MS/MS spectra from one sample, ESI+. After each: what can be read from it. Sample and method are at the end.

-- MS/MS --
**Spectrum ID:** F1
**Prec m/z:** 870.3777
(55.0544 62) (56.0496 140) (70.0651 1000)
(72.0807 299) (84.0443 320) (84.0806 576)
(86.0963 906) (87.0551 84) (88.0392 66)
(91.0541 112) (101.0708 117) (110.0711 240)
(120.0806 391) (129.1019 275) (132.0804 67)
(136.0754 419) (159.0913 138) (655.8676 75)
By mass alone: 159.0913 C10H11N2+, 136.0754 C8H10NO+, 132.0804 C9H10N+, 129.1019 C6H13N2O+, 120.0806 C8H10N+, 110.0711 C5H8N3+, 101.0708 C4H9N2O+, 91.0541 C7H7+, 88.0392 C3H6NO2+, 87.0551 C3H7N2O+, 86.0963 C5H12N+, 84.0806 C5H10N+, 84.0443 C4H6NO+, 72.0807 C4H10N+, 70.0651 C4H8N+, 56.0496 C3H6N+, 55.0544 C4H7+. Retention 5.1 min.

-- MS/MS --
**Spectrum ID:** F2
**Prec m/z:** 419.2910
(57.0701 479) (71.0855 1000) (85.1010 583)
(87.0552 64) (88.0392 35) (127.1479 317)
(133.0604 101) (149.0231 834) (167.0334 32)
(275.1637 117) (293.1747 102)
Formula candidates: C24H39N2O4+ 0.84. Assuming C24H39N2O4+: main product ions: 293.1747 C17H25O4+, 275.1637 C17H23O3+, 149.0231 C8H5O3+, 133.0604 C4H9N2O3+, 127.1479 C9H19+, 87.0552 C3H7N2O+, 85.1010 C6H13+, 71.0855 C5H11+, 57.0701 C4H9+. Retention 7.7 min.

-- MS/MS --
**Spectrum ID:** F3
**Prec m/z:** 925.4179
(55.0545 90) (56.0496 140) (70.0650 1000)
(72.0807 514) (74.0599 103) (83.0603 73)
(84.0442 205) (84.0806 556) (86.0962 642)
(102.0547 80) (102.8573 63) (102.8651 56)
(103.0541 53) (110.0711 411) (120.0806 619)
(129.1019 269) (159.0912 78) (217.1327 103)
By mass alone: 159.0912 C10H11N2+, 129.1019 C6H13N2O+, 120.0806 C8H10N+, 110.0711 C5H8N3+, 103.0541 C8H7+, 102.0547 C4H8NO2+, 86.0962 C5H12N+, 84.0806 C5H10N+, 84.0442 C4H6NO+, 83.0603 C4H7N2+, 74.0599 C3H8NO+, 72.0807 C4H10N+, 70.0650 C4H8N+, 56.0496 C3H6N+, 55.0545 C4H7+. Retention 5.1 min.

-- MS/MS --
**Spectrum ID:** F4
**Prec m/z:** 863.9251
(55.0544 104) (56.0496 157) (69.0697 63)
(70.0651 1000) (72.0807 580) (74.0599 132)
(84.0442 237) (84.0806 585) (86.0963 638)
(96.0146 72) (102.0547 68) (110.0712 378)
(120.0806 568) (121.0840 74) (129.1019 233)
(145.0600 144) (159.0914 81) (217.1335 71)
By mass alone: 159.0914 C10H11N2+, 129.1019 C6H13N2O+, 120.0806 C8H10N+, 110.0712 C5H8N3+, 102.0547 C4H8NO2+, 86.0963 C5H12N+, 84.0806 C5H10N+, 84.0442 C4H6NO+, 74.0599 C3H8NO+, 72.0807 C4H10N+, 70.0651 C4H8N+, 69.0697 C5H9+, 56.0496 C3H6N+, 55.0544 C4H7+. Retention 5.2 min.

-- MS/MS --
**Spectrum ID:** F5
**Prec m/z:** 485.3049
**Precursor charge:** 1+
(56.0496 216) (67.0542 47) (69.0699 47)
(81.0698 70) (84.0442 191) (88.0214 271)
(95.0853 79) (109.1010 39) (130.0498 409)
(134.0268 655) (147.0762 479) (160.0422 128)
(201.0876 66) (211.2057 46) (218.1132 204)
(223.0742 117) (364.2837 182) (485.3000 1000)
By mass alone: 147.0762 C5H11N2O3+, 130.0498 C5H8NO3+, 109.1010 C8H13+, 95.0853 C7H11+, 84.0442 C4H6NO+, 81.0698 C6H9+, 69.0699 C5H9+, 67.0542 C5H7+, 56.0496 C3H6N+. Formula candidates: C25H45N2O5S+ 0.26. Retention 7.0 min.

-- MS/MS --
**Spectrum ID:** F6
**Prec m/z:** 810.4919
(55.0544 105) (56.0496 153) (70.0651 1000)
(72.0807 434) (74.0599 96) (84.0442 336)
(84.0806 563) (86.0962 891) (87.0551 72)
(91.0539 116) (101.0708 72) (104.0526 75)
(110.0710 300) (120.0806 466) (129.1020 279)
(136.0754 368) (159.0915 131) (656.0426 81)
By mass alone: 159.0915 C10H11N2+, 136.0754 C8H10NO+, 129.1020 C6H13N2O+, 120.0806 C8H10N+, 110.0710 C5H8N3+, 101.0708 C4H9N2O+, 91.0539 C7H7+, 87.0551 C3H7N2O+, 86.0962 C5H12N+, 84.0806 C5H10N+, 84.0442 C4H6NO+, 74.0599 C3H8NO+, 72.0807 C4H10N+, 70.0651 C4H8N+, 56.0496 C3H6N+, 55.0544 C4H7+. Retention 5.1 min.

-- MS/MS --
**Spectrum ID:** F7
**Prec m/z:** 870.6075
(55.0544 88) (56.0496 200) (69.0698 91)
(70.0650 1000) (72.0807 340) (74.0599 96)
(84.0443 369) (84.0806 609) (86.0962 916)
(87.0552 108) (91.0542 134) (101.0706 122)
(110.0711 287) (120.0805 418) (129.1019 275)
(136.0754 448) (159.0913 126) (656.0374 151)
By mass alone: 159.0913 C10H11N2+, 136.0754 C8H10NO+, 129.1019 C6H13N2O+, 120.0805 C8H10N+, 110.0711 C5H8N3+, 101.0706 C4H9N2O+, 91.0542 C7H7+, 87.0552 C3H7N2O+, 86.0962 C5H12N+, 84.0806 C5H10N+, 84.0443 C4H6NO+, 74.0599 C3H8NO+, 72.0807 C4H10N+, 70.0650 C4H8N+, 69.0698 C5H9+, 56.0496 C3H6N+, 55.0544 C4H7+. Retention 5.1 min.

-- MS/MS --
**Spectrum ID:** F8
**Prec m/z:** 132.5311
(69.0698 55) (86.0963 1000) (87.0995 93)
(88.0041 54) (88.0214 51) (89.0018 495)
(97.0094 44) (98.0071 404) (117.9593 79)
No annotation. Retention 8.6 min.

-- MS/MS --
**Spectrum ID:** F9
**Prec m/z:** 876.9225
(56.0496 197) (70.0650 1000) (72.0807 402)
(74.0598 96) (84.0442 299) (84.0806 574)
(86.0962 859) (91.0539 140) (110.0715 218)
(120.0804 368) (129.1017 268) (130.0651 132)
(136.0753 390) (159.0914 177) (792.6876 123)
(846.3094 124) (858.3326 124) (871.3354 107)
By mass alone: 159.0914 C10H11N2+, 136.0753 C8H10NO+, 130.0651 C9H8N+, 129.1017 C6H13N2O+, 120.0804 C8H10N+, 110.0715 C5H8N3+, 91.0539 C7H7+, 86.0962 C5H12N+, 84.0806 C5H10N+, 84.0442 C4H6NO+, 74.0598 C3H8NO+, 72.0807 C4H10N+, 70.0650 C4H8N+, 56.0496 C3H6N+. Retention 5.1 min.

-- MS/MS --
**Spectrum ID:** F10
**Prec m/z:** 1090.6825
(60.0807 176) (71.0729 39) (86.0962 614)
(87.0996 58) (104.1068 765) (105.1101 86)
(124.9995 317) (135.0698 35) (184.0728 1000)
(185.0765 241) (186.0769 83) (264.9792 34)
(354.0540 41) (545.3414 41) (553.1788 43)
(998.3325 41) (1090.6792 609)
By mass alone: 104.1068 C5H14NO+, 86.0962 C5H12N+, 60.0807 C3H10N+. Retention 7.3 min.

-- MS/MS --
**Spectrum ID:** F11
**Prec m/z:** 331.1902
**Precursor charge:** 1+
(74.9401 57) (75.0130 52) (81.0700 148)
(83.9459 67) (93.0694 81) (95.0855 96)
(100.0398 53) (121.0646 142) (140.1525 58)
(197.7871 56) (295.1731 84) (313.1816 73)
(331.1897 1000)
Ion formula C20H27O4+; adduct and structure open. Retention 5.5 min.

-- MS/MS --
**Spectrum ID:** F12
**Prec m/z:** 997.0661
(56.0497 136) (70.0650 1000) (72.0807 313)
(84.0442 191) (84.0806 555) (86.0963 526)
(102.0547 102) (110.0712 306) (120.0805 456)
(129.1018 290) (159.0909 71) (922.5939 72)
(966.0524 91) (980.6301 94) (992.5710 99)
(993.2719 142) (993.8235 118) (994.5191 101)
By mass alone: 129.1018 C6H13N2O+, 120.0805 C8H10N+, 110.0712 C5H8N3+, 102.0547 C4H8NO2+, 86.0963 C5H12N+, 84.0806 C5H10N+, 84.0442 C4H6NO+, 72.0807 C4H10N+, 70.0650 C4H8N+, 56.0497 C3H6N+. Retention 5.1 min.

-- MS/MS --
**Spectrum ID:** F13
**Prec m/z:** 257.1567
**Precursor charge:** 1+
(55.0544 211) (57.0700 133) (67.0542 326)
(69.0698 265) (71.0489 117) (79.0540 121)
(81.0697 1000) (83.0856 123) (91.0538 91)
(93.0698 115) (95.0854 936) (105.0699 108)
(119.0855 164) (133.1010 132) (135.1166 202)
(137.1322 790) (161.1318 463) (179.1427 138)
Ion formula probably C14H25O2S+. Retention 5.6 min.
Fragment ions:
- 179.1427 = C12H19O+ (loss of C2H6OS)
- 161.1318 = C12H17+ (loss of C2H8O2S)
- 137.1322 = C10H17+ (loss of C4H8O2S)
- 135.1166 = C10H15+ (loss of C4H10O2S)
- 133.1010 = C10H13+ (loss of C4H12O2S)
- 119.0855 = C9H11+ (loss of C5H14O2S)
- 105.0699 = C8H9+ (loss of C6H16O2S)
- 95.0854 = C7H11+ (loss of C7H14O2S)
- 93.0698 = C7H9+ (loss of C7H16O2S)
- 91.0538 = C7H7+ (loss of C7H18O2S)
- 83.0856 = C6H11+ (loss of C8H14O2S)
- 81.0697 = C6H9+ (loss of C8H16O2S)
- 79.0540 = C6H7+ (loss of C8H18O2S)
- 71.0489 = C4H7O+ (loss of C10H18OS)
- 69.0698 = C5H9+ (loss of C9H16O2S)
- 67.0542 = C5H7+ (loss of C9H18O2S)
- 57.0700 = C4H9+
- 55.0544 = C4H7+

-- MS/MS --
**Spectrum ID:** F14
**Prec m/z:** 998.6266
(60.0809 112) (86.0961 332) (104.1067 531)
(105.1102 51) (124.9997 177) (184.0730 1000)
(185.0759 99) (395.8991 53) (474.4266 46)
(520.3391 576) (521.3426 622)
By mass alone: 104.1067 C5H14NO+, 86.0961 C5H12N+, 60.0809 C3H10N+. Retention 7.3 min.

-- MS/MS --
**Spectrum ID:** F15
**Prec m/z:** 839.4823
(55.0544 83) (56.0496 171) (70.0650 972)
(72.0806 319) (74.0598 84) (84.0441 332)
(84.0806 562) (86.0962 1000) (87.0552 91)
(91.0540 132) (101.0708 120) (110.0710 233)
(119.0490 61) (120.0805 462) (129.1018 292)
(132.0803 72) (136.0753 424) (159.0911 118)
By mass alone: 159.0911 C10H11N2+, 136.0753 C8H10NO+, 132.0803 C9H10N+, 129.1018 C6H13N2O+, 120.0805 C8H10N+, 110.0710 C5H8N3+, 101.0708 C4H9N2O+, 91.0540 C7H7+, 87.0552 C3H7N2O+, 86.0962 C5H12N+, 84.0806 C5H10N+, 84.0441 C4H6NO+, 74.0598 C3H8NO+, 72.0806 C4H10N+, 70.0650 C4H8N+, 56.0496 C3H6N+, 55.0544 C4H7+. Retention 5.1 min.

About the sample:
Organism or sample type: Mus musculus
Instrument: Q Exactive
Study: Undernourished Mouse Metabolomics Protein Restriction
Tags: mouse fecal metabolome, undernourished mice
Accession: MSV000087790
